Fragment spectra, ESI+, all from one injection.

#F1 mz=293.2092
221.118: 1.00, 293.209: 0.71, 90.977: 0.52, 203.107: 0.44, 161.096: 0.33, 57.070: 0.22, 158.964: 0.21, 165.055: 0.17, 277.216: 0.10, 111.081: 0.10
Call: Small ions: 111.081 C7H11O+, 57.070 C4H9+. Retention 5.5 min.

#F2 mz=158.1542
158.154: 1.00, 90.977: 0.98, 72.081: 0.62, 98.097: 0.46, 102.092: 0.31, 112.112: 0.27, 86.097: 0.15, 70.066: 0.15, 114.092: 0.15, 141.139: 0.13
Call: Ion C9H20NO+, likely [M+H]+ of C9H19NO; structure open. (p = 0.87). Retention 5.5 min.
Assigned peaks: 158.154: C9H20NO+ (precursor) | 114.092: C6H12NO+ (loss of C3H8) | 112.112: C7H14N+ (loss of C2H6O) | 102.092: C5H12NO+ (loss of C4H8) | 98.097: C6H12N+ (loss of C3H8O) | 86.097: C5H12N+ (loss of C4H8O) | 72.081: C4H10N+ (loss of C5H10O) | 70.066: C4H8N+ (loss of C5H12O)
Possible structures for C9H19NO [M+H]+ (probability): N-(2-methylpropyl)pentanamide, CCCCC(=O)NCC(C)C: 0.11 | 3-methyl-N-(2-methylpropyl)butanamide, CC(C)CNC(=O)CC(C)C: 0.08 | N,N-dibutylformamide, CCCCN(C=O)CCCC: 0.04 | none of these: 0.77

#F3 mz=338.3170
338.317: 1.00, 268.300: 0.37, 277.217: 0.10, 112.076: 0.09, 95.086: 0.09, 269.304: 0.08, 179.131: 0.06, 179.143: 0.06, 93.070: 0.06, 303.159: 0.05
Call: Small ions: 112.076 C6H10NO+, 95.086 C7H11+, 93.070 C7H9+. Tentative formulas, best first: C20H40N3O+ (score 0.36, explains 46%). Retention 5.5 min.

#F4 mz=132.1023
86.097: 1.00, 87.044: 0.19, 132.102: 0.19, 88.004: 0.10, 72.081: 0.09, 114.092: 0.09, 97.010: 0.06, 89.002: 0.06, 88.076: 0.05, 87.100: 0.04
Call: Tentatively Leucine, CC(C)CC(N)C(=O)O or a related isomer (C6H13NO2, [M+H]+). Likely class: Carboxylic acids and derivatives. (p = 0.67). Retention 5.5 min.
Assigned peaks: 132.102: C6H14NO2+ (precursor) | 114.092: C6H12NO+ (loss of H2O) | 88.076: C4H10NO+ (loss of C2H4O) | 87.044: C4H7O2+ (loss of C2H7N) | 86.097: C5H12N+ (loss of CH2O2) | 72.081: C4H10N+ (loss of C2H4O2)
Possible structures for C6H13NO2 [M+H]+ (probability): Leucine, CC(C)CC(N)C(=O)O: 0.67 | Isoleucine, CCC(C)C(N)C(=O)O: 0.05 | none of these: 0.28

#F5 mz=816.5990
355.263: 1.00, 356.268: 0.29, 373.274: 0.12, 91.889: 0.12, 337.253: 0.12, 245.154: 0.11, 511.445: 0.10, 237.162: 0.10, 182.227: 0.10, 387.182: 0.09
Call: Ion formula probably C48H82NO9+. (p = 0.50). Retention 5.5 min.
Assigned peaks: 373.274: C24H37O3+ | 355.263: C24H35O2+ | 337.253: C24H33O+ | 245.154: C16H21O2+
Possible structures for C48H78O9 [M+NH4]+ (probability): CC(CCC(=O)OC1CCC2(C)C(C1)CC(O)C1C2CC(O)C2(C)C(C(C)CCC(=O)O)CCC12)C1CCC2C3C(O)CC4CC(O)CCC4(C)C3CC(O)C12C: 0.31 | none of these: 0.69

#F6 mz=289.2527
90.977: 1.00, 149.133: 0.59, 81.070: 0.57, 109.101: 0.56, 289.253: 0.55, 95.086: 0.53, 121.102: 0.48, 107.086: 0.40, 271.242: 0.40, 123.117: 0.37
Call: Composition C20H33O+; not identified further. (p = 1.00). Retention 5.5 min.
Assigned peaks: 289.253: C20H33O+ (precursor) | 271.242: C20H31+ (loss of H2O) | 149.133: C11H17+ | 123.117: C9H15+ | 121.102: C9H13+ | 109.101: C8H13+ | 107.086: C8H11+ | 95.086: C7H11+ | 81.070: C6H9+

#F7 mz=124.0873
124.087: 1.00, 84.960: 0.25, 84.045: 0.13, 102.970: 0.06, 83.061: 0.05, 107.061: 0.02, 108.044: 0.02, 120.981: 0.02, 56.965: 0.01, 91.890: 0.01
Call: Ion formula probably C6H10N3+. The call may need more than this one scan. Retention 5.4 min.

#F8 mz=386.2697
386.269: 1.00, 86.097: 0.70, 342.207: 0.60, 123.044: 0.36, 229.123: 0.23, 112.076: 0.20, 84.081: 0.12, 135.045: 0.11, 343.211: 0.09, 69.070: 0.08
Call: Ion C24H36NO3+, likely [M+H]+ of C24H35NO3; structure open. (p = 0.83). Retention 5.5 min.
Assigned peaks: 386.269: C24H36NO3+ (precursor) | 342.207: C21H28NO3+ (loss of C3H8) | 229.123: C15H17O2+ | 135.045: C8H7O2+ | 123.044: C7H7O2+ | 112.076: C6H10NO+ | 86.097: C5H12N+ | 84.081: C5H10N+ | 69.070: C5H9+
Possible structures for C24H35NO3 [M+H]+ (probability): O=C(C=CCCCCCCCCC=Cc1ccc(O)c(O)c1)N1CCCCC1 (in silico): 0.07 | O=C(CCCCCCCCCC=Cc1ccc2c(c1)OCO2)N1CCCCC1 (in silico): 0.05 | none of these: 0.88

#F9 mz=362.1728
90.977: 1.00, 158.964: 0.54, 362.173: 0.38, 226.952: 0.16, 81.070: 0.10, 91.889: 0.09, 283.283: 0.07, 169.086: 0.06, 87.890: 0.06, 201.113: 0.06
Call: Composition C21H25NNaO3+; not identified further. This ion alone may not settle the call. Much of the strong signal is not assigned to this ion. Retention 5.4 min.

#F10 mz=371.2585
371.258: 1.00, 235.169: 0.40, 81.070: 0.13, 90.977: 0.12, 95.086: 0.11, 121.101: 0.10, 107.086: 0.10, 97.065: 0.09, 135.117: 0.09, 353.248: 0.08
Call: [M+H]+ of C24H34O3; best candidate, uncertain: 3-oxochola-4,6-dien-24-oate, CC(CCC(=O)O)C1CCC2C3C=CC4=CC(=O)CCC4(C)C3CCC12C. (p = 0.56). Retention 5.4 min.
Assigned peaks: 371.258: C24H35O3+ (precursor) | 353.248: C24H33O2+ (loss of H2O) | 235.169: C15H23O2+ | 135.117: C10H15+ | 121.101: C9H13+ | 107.086: C8H11+ | 97.065: C6H9O+ | 95.086: C7H11+ | 81.070: C6H9+
Possible structures for C24H34O3 [M+H]+ (probability): 3-oxochola-4,6-dien-24-oate, CC(CCC(=O)O)C1CCC2C3C=CC4=CC(=O)CCC4(C)C3CCC12C: 0.56 | CC(CC(=O)O)C1CCC2C3C=CC4=CC(=O)CC(C)C4(C)C3CCC12C: 0.09 | CC(CCC(=O)O)C1CCC2C3C=CC4=CCCC(=O)C4(C)C3CCC12C: 0.07 | CC(=O)OCC(C)C1CCC2C3C=CC4=CC(=O)CCC4(C)C3CCC12C: 0.05 | none of these: 0.23

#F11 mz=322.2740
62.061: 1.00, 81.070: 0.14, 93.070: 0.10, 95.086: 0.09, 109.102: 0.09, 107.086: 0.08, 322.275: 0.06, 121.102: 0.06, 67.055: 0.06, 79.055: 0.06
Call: Tentatively the lipid NAE 18:3 (C20H35NO2, [M+H]+). (p = 0.94). Retention 5.6 min.
Assigned peaks: 322.275: C20H36NO2+ (precursor) | 121.102: C9H13+ | 109.102: C8H13+ | 107.086: C8H11+ | 95.086: C7H11+ | 93.070: C7H9+ | 81.070: C6H9+ | 79.055: C6H7+ | 67.055: C5H7+ | 62.061: C2H8NO+

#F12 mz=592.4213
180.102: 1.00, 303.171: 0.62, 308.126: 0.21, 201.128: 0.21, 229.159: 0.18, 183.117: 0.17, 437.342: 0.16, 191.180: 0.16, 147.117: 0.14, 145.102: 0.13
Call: Ion formula probably C34H58NO7+. (p = 0.55). Retention 5.5 min.
Assigned peaks: 308.126: C16H20O6+• | 229.159: C16H21O+ | 201.128: C14H17O+ | 191.180: C14H23+ | 183.117: C14H15+ | 180.102: C10H14NO2+ | 147.117: C11H15+ | 145.102: C11H13+

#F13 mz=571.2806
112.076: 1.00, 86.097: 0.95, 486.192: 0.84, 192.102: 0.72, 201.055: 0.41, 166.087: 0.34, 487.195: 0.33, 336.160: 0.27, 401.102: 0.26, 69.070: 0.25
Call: Tentatively O=C(C=CC1C(C(=O)N2CCCCC2)C(C=Cc2ccc3c(c2)OCO3)C1c1ccc2c(c1)OCO2)N1CCCCC1 or a related isomer (C34H38N2O6, [M+H]+). (p = 0.52). Retention 5.5 min.
Assigned peaks: 486.192: C29H28NO6+ (loss of C5H11N) | 401.102: C24H17O6+ | 336.160: C21H22NO3+ | 201.055: C12H9O3+ | 192.102: C11H14NO2+ | 166.087: C9H12NO2+ | 112.076: C6H10NO+ | 86.097: C5H12N+ | 69.070: C5H9+
Possible structures for C34H38N2O6 [M+H]+ (probability): O=C(C1C=CC(c2ccc3c(c2)OCO3)C(C=Cc2ccc3c(c2)OCO3)C1C(=O)N1CCCCC1)N1CCCCC1: 0.14 | O=C(C1C=CC(c2ccc3c(c2)OCO3)C(C(=O)N2CCCCC2)C1C=Cc1ccc2c(c1)OCO2)N1CCCCC1: 0.05 | O=C(C=CC1C(C(=O)N2CCCCC2)C(C=Cc2ccc3c(c2)OCO3)C1c1ccc2c(c1)OCO2)N1CCCCC1: 0.03 | O=C(C=CC1C(C(=O)N2CCCCC2)C=CC(c2ccc3c(c2)OCO3)C1c1ccc2c(c1)OCO2)N1CCCCC1: 0.03 | none of these: 0.75

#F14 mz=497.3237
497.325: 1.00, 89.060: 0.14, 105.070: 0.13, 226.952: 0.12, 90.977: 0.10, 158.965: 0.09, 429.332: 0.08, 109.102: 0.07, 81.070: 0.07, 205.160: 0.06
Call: Ion formula probably C29H46NaO5+. This ion alone may not settle the call. (p = 0.81). Retention 5.6 min.
Assigned peaks: 497.325: C29H46NaO5+ (precursor) | 205.160: C14H21O+ | 109.102: C8H13+ | 105.070: C8H9+ | 81.070: C6H9+

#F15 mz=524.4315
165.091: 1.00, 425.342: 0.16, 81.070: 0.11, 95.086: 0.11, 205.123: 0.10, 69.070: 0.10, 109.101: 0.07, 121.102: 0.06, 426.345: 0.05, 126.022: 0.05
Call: Ion C31H58NO5+, likely [M+NH4]+ of C31H54O5; structure open. (p = 0.77). Retention 5.4 min.
Assigned peaks: 425.342: C29H45O2+ (loss of C2H13NO3) | 205.123: C13H17O2+ | 165.091: C10H13O2+ | 121.102: C9H13+ | 109.101: C8H13+ | 95.086: C7H11+ | 81.070: C6H9+ | 69.070: C5H9+

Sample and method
Sample origin: Homo sapiens
Instrument: Q Exactive
Preparation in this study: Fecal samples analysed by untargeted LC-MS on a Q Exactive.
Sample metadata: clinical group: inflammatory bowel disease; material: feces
Project: IBD Stool Samples Metabolomics
Keywords: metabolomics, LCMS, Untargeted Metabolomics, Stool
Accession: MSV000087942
